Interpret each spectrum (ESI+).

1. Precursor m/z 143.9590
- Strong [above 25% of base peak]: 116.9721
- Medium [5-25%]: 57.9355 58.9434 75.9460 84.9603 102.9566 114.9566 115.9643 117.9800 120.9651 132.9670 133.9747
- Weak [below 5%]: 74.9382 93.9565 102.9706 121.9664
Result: Reads as inorganic or metal-containing ion. (p = 0.80). Energy setting: 30.

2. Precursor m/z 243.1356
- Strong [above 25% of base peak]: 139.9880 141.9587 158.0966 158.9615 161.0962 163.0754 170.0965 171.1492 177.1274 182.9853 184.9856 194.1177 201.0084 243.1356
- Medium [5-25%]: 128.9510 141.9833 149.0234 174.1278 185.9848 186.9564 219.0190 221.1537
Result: Fragments with one fitting formula: 174.1278 C12H16N+, 170.0965 C12H12N+, 161.0962 C11H13O+. Formula: undetermined. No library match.

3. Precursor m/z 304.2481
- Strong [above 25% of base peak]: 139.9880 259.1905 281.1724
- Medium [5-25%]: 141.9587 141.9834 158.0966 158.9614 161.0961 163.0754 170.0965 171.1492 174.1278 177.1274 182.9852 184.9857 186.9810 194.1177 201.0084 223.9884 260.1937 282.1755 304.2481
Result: Neutral losses: C2H7N to 259.1905. Formula: undetermined. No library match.

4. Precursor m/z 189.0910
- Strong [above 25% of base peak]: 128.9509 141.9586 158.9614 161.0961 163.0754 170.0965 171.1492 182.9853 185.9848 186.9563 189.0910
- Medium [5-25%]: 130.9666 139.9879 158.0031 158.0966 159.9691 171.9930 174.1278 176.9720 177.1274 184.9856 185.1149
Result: Tentative composition C12H13O2+. Much of the strong signal is not assigned to this ion.

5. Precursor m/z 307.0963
- Strong [above 25% of base peak]: 121.0286 [C7H5O2+] 213.0546 [C13H9O3+] 307.0964 [precursor]
- Medium [5-25%]: 255.8807 283.8749
- Weak [below 5%]: 57.9354 82.9515 101.0437 301.8867
Result: Likely formula C19H14O4 ([M+H]+, ion C19H15O4+). (p = 0.76). Energy setting: 30.
Structure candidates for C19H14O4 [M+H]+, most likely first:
  0.13 O=C(c1ccc(O)cc1)c1ccc(O)cc1-c1ccc(O)cc1
  0.87 not listed

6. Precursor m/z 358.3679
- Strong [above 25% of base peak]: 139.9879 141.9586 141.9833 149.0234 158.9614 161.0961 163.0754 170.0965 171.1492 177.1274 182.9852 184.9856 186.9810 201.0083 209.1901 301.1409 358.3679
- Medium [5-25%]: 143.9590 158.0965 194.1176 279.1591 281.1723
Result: The ion is C22H48NO2+. A better scan would help confirm this. Much of the strong signal is not assigned to this ion.

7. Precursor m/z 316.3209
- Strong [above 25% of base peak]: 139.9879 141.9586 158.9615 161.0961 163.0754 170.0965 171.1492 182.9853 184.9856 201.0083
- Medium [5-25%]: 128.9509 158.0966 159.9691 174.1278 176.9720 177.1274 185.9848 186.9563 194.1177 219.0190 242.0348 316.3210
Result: Formula: undetermined. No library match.

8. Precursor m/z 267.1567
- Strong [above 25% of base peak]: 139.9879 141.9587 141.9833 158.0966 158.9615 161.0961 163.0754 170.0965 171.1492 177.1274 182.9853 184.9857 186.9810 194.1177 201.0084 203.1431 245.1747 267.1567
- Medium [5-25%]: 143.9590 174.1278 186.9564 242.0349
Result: Fragments with one fitting formula: 170.0965 C12H12N+, 158.0966 C11H12N+. Formula: undetermined. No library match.

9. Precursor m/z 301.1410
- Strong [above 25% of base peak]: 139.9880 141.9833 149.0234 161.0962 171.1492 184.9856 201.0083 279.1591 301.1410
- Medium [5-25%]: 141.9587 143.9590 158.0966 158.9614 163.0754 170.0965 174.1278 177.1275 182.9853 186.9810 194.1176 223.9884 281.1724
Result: Likely formula C16H22O4 ([M+Na]+, ion C16H22NaO4+). Much of the strong signal is not assigned to this ion.

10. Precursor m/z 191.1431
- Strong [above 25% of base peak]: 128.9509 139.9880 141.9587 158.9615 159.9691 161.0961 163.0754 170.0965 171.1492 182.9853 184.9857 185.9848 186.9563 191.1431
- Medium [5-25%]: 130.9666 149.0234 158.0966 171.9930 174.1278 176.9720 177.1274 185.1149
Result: The ion is C13H19O+. A better scan would help confirm this. Much of the strong signal is not assigned to this ion.

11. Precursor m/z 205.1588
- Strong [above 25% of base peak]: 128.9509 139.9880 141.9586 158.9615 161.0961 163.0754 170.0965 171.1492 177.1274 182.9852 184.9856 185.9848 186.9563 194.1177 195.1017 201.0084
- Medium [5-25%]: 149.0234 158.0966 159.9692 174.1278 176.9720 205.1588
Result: The ion is C14H21O+. A better scan would help confirm this. Much of the strong signal is not assigned to this ion.

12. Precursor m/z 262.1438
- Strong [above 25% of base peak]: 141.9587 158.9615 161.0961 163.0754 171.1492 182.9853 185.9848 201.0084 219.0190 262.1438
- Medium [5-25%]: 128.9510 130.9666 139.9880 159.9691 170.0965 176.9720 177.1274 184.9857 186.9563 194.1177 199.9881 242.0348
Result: Fragments with one fitting formula: 170.0965 C12H12N+. Formula: undetermined. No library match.

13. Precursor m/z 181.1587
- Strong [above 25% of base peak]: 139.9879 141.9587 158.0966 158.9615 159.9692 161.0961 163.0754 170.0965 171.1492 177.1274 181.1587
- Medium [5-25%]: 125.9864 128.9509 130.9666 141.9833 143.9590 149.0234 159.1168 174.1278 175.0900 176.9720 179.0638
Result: The ion is C12H21O+. A better scan would help confirm this. Much of the strong signal is not assigned to this ion.

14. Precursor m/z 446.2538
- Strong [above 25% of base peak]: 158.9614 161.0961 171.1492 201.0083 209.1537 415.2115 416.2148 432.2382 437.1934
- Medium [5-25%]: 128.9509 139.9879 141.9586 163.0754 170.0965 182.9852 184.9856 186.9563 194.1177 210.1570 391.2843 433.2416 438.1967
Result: The ion is C25H36NO6+. A better scan would help confirm this. Much of the strong signal is not assigned to this ion.

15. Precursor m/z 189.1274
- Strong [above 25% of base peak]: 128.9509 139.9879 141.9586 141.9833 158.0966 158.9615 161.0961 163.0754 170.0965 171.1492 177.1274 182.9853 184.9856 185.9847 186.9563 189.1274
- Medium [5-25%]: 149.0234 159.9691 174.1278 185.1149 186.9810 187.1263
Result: Tentative composition C13H17O+. Much of the strong signal is not assigned to this ion.

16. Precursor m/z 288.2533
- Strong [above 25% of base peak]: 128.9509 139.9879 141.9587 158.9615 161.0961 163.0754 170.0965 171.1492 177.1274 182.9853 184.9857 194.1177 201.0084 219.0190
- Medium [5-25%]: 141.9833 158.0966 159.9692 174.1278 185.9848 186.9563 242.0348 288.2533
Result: The ion is C16H34NO3+. A better scan would help confirm this. Much of the strong signal is not assigned to this ion.

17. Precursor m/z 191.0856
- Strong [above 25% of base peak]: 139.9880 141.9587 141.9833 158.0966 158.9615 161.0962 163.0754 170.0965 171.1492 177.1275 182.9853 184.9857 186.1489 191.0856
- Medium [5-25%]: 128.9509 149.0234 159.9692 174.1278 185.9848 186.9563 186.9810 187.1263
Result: Formula: undetermined. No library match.

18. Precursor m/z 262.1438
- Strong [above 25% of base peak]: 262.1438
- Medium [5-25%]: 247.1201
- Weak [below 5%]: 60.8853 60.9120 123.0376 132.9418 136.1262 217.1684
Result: Tentative composition C15H20NO3+. Energy setting: 30.

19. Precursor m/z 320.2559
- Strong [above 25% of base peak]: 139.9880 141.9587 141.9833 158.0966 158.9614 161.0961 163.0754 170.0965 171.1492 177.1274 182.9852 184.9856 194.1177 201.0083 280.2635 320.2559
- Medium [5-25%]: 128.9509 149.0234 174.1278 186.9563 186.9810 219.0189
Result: Formula: undetermined. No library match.

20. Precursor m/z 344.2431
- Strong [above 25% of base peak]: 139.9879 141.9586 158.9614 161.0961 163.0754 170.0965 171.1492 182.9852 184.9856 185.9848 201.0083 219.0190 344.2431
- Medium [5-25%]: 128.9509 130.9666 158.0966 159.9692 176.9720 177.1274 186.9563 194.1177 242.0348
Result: Tentative composition C18H34NO5+. A better scan would help confirm this. Much of the strong signal is not assigned to this ion.

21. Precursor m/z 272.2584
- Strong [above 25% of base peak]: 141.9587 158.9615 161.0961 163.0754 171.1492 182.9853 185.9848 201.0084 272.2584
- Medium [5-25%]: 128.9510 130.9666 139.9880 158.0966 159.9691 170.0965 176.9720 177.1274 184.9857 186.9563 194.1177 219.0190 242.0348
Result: Tentative composition C16H34NO2+. Much of the strong signal is not assigned to this ion.

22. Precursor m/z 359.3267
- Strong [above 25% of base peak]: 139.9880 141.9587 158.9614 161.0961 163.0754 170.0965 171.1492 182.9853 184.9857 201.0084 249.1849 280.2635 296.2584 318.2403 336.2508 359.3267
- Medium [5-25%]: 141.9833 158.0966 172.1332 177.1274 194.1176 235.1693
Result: Fragments with one fitting formula: 158.0966 C11H12N+. Formula: undetermined. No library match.
